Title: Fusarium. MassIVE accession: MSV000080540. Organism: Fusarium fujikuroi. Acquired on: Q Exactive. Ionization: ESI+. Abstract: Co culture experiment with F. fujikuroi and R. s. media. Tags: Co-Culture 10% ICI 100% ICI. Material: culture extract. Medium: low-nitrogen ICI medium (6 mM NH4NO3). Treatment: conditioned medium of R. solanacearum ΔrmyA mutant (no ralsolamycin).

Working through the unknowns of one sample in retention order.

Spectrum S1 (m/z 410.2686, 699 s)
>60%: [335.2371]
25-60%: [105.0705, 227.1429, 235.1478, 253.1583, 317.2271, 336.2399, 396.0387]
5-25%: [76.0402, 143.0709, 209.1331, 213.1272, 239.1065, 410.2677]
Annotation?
Precursor loses C2H5NO2 to 335.2371. Candidate ion formulas, none certain: C26H36NO3+ (score 0.74, explains 68%). Top candidate: [M+H]+ of C26H35NO3. Under C26H36NO3+: main product ions: 335.2371 C24H31O+, 317.2271 C24H29+, 239.1065 C16H15O2+, 227.1429 C16H19O+, 209.1331 C16H17+, 143.0709 C7H11O3+, 105.0705 C8H9+, 76.0402 C2H6NO2+. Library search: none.

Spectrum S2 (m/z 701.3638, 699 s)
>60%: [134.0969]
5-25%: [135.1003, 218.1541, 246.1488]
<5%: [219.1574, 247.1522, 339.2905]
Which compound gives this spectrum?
Small ions: 134.0969 C9H12N+. No confident formula. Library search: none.

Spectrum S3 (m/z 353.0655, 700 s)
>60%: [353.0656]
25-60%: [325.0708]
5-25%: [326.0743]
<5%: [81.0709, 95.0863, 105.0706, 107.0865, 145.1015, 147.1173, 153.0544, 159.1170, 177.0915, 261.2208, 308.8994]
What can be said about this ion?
Precursor loses CO to 325.0708. Small ions: 107.0865 C8H11+, 105.0706 C8H9+, 95.0863 C7H11+, 81.0709 C6H9+. No confident formula. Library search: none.

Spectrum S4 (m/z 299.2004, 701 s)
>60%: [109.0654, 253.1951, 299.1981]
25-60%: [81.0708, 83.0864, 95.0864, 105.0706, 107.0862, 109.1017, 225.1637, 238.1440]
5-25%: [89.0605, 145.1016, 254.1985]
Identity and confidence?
Precursor loses CH2O2 to 253.1951. Small ions: 145.1016 C11H13+, 109.1017 C8H13+, 109.0654 C7H9O+, 107.0862 C8H11+, 105.0706 C8H9+, 95.0864 C7H11+, 89.0605 C4H9O2+, 83.0864 C6H11+, 81.0708 C6H9+. No confident formula. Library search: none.

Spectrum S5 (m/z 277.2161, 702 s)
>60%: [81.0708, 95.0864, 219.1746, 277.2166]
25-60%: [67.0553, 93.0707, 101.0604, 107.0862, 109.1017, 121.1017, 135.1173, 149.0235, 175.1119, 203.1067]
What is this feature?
Small ions: 135.1173 C10H15+, 121.1017 C9H13+, 109.1017 C8H13+, 107.0862 C8H11+, 101.0604 C5H9O2+, 95.0864 C7H11+, 93.0707 C7H9+, 81.0708 C6H9+. No confident formula. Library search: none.

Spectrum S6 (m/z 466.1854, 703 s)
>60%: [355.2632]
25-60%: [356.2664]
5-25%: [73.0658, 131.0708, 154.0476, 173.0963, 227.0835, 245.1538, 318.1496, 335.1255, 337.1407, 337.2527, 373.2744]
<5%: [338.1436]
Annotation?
Small ions: 131.0708 C6H11O3+, 73.0658 C4H9O+. No confident formula. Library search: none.

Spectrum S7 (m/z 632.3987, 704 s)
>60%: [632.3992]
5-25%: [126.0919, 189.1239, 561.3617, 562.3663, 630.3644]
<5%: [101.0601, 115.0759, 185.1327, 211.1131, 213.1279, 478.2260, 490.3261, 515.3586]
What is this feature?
Small ions: 126.0919 C7H12NO+, 115.0759 C6H11O2+, 101.0601 C5H9O2+. No confident formula. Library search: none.

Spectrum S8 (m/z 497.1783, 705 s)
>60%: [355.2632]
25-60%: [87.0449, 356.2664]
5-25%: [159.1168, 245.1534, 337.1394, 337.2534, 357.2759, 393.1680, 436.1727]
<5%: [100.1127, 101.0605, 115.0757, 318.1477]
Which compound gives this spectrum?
Small ions: 159.1168 C12H15+, 87.0449 C4H7O2+. No confident formula. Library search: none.

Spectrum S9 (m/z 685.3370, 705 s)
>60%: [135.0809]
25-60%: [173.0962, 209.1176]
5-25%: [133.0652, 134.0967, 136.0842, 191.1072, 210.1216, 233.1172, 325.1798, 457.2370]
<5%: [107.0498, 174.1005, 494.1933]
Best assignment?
Small ions: 135.0809 C9H11O+, 134.0967 C9H12N+. No confident formula. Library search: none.

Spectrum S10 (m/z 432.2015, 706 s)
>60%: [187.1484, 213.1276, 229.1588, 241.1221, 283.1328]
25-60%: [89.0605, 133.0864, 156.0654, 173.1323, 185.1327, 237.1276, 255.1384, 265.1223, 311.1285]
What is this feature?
Best ion formula, uncertain: C23H30NO7+.
Peaks:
311.1285 = C19H19O4+
283.1328 = C18H19O3+
265.1223 = C18H17O2+
255.1384 = C17H19O2+
241.1221 = C16H17O2+
237.1276 = C17H17O+
229.1588 = C16H21O+
213.1276 = C15H17O+
187.1484 = C14H19+
185.1327 = C14H17+
173.1323 = C13H17+
156.0654 = C7H10NO3+
133.0864 = C6H13O3+
89.0605 = C4H9O2+

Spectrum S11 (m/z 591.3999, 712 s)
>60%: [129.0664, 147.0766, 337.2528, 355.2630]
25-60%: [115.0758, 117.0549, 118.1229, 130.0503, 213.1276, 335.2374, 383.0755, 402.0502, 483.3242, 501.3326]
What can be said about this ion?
Best ion formula, uncertain: C33H55N2O7+.
Peaks:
501.3326 = C29H45N2O5+ (C4H10O2 lost)
355.2630 = C24H35O2+
337.2528 = C24H33O+
213.1276 = C15H17O+
147.0766 = C5H11N2O3+
130.0503 = C5H8NO3+
129.0664 = C5H9N2O2+
118.1229 = C6H16NO+
117.0549 = C5H9O3+
115.0758 = C6H11O2+

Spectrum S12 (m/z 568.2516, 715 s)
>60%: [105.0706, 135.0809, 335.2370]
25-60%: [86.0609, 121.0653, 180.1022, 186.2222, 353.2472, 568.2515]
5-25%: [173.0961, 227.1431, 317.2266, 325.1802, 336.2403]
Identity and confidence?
Small ions: 135.0809 C9H11O+, 121.0653 C8H9O+, 105.0706 C8H9+, 86.0609 C4H8NO+. Candidate ion formulas, none certain: C24H43NO12P+ (score 0.31, explains 93%); C29H39NNaO9+ (score 0.14, explains 89%). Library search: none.

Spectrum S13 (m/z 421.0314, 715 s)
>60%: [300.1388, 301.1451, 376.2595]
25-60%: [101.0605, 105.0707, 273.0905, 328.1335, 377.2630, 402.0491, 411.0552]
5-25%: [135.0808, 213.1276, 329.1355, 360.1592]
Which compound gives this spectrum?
Small ions: 135.0808 C9H11O+, 105.0707 C8H9+, 101.0605 C5H9O2+. No confident formula. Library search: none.

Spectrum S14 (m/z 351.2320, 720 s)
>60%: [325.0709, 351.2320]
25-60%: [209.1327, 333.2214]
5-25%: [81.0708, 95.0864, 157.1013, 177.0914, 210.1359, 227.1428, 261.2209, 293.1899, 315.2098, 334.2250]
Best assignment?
Best ion formula, uncertain: C24H31O2+.

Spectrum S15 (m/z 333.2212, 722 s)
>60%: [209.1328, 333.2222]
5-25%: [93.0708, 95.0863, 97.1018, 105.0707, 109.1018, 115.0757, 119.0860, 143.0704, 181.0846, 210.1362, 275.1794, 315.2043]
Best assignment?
Best ion formula, uncertain: C24H29O+. Possibly formed in the source.
Peaks:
333.2222 = C24H29O+ (precursor)
275.1794 = C21H23+ (C3H6O lost)
209.1328 = C16H17+
119.0860 = C9H11+
109.1018 = C8H13+
105.0707 = C8H9+
97.1018 = C7H13+
95.0863 = C7H11+
93.0708 = C7H9+

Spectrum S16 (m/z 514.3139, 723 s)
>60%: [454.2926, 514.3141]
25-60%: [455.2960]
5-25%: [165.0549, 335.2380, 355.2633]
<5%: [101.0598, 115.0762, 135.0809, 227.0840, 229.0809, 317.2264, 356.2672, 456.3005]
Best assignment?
Ion C28H45NNaO6+, likely [M+Na]+ of C28H45NO6; structure open.
Peaks:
514.3141 = C28H45NNaO6+ (precursor)
454.2926 = C26H41NNaO4+ (C2H4O2 lost)
165.0549 = C9H9O3+

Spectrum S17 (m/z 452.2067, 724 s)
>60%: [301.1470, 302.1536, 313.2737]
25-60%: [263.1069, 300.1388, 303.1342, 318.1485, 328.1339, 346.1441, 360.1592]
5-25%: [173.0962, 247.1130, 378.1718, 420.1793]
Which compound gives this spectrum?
No confident formula. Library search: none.

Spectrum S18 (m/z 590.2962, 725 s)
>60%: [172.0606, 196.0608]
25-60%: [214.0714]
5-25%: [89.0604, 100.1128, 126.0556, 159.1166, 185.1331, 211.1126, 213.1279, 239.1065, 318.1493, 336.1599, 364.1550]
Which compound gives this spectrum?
Small ions: 126.0556 C6H8NO2+, 100.1128 C6H14N+, 89.0604 C4H9O2+. No confident formula. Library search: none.

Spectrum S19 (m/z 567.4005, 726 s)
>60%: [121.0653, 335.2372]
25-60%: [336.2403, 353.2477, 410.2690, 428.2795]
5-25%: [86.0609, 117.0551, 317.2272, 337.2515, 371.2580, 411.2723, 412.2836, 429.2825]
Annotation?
Ion C31H55N2O7+, likely [M+NH4]+ of C31H51NO7; structure open.

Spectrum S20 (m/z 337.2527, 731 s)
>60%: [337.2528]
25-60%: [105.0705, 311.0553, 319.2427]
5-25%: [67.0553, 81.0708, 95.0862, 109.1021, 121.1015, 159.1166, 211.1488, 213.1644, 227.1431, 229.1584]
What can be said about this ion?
Best ion formula, uncertain: C24H33O+.
Peaks:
337.2528 = C24H33O+ (precursor)
319.2427 = C24H31+ (H2O lost)
227.1431 = C16H19O+
213.1644 = C16H21+
211.1488 = C16H19+
159.1166 = C12H15+
121.1015 = C9H13+
109.1021 = C8H13+
105.0705 = C8H9+
95.0862 = C7H11+
81.0708 = C6H9+
67.0553 = C5H7+

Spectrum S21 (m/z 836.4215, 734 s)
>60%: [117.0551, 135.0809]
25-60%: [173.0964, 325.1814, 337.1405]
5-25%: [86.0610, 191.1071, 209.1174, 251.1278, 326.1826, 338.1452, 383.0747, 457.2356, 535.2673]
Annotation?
Small ions: 135.0809 C9H11O+, 117.0551 C5H9O3+, 86.0610 C4H8NO+. No confident formula. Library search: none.

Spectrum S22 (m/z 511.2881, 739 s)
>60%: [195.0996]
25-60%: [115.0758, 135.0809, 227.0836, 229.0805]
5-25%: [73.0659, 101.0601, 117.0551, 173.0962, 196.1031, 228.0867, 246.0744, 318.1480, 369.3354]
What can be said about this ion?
Small ions: 135.0809 C9H11O+, 117.0551 C5H9O3+, 115.0758 C6H11O2+, 101.0601 C5H9O2+. No confident formula. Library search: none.

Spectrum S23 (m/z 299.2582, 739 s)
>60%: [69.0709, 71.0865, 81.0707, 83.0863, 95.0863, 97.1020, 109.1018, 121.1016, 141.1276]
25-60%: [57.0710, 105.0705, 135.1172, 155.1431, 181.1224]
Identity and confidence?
Ion C18H35O3+, likely [M+H]+ of C18H34O3; structure open.
Structure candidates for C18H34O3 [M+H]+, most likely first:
9-Oxooctadecanoic acid, CCCCCCCCCC(=O)CCCCCCCC(=O)O: 46%
10-Oxooctadecanoic acid, CCCCCCCCC(=O)CCCCCCCCC(=O)O: 5%
FA 18:1+1O, CCCCCCCCC1OC1CCCCCCCC(=O)O: 4%
none of these: 45%
Peaks:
155.1431 = C10H19O+
141.1276 = C9H17O+
135.1172 = C10H15+
121.1016 = C9H13+
109.1018 = C8H13+
105.0705 = C8H9+
97.1020 = C7H13+
95.0863 = C7H11+
83.0863 = C6H11+
81.0707 = C6H9+
71.0865 = C5H11+
69.0709 = C5H9+
57.0710 = C4H9+

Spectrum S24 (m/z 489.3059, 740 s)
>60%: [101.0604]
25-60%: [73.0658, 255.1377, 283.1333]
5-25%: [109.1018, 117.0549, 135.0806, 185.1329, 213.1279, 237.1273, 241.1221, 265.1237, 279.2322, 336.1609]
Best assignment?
Small ions: 117.0549 C5H9O3+, 109.1018 C8H13+, 101.0604 C5H9O2+, 73.0658 C4H9O+. No confident formula. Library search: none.

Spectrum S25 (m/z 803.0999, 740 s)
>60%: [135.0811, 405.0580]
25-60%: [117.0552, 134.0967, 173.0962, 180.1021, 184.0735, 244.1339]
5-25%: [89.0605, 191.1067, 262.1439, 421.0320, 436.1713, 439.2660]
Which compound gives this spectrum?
Small ions: 135.0811 C9H11O+, 134.0967 C9H12N+, 117.0552 C5H9O3+, 89.0605 C4H9O2+. No confident formula. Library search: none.

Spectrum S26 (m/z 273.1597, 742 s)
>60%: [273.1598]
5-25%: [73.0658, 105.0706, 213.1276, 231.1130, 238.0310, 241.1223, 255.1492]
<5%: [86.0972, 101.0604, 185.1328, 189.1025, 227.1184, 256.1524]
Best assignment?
Ion C16H21N2O2+, likely [M+H]+ of C16H20N2O2; structure open.
Peaks:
273.1598 = C16H21N2O2+ (precursor)
255.1492 = C16H19N2O+ (H2O lost)
231.1130 = C13H15N2O2+ (C3H6 lost)
227.1184 = C14H15N2O+ (C2H6O lost)
213.1276 = C15H17O+ (CH4N2O lost)
189.1025 = C11H13N2O+ (C5H8O lost)
185.1328 = C14H17+ (C2H4N2O2 lost)
105.0706 = C8H9+
101.0604 = C5H9O2+
86.0972 = C5H12N+
73.0658 = C4H9O+

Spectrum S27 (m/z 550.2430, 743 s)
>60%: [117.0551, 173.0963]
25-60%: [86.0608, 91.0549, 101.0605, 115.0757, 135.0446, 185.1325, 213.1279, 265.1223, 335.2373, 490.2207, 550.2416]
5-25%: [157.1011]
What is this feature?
Small ions: 157.1011 C12H13+, 117.0551 C5H9O3+, 115.0757 C6H11O2+, 101.0605 C5H9O2+, 91.0549 C7H7+, 86.0608 C4H8NO+. No confident formula. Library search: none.

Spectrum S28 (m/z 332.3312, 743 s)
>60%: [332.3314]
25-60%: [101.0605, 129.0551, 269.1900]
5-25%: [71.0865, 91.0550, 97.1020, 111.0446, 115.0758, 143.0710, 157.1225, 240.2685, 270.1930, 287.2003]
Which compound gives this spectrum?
Best ion formula, uncertain: C23H42N+. Some main peaks are unassigned, so the spectrum may be mixed.

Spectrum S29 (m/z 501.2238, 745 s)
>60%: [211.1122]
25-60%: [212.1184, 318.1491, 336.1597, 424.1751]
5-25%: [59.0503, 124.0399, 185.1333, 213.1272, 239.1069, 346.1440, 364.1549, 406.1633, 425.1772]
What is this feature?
Small ions: 124.0399 C6H6NO2+. No confident formula. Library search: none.
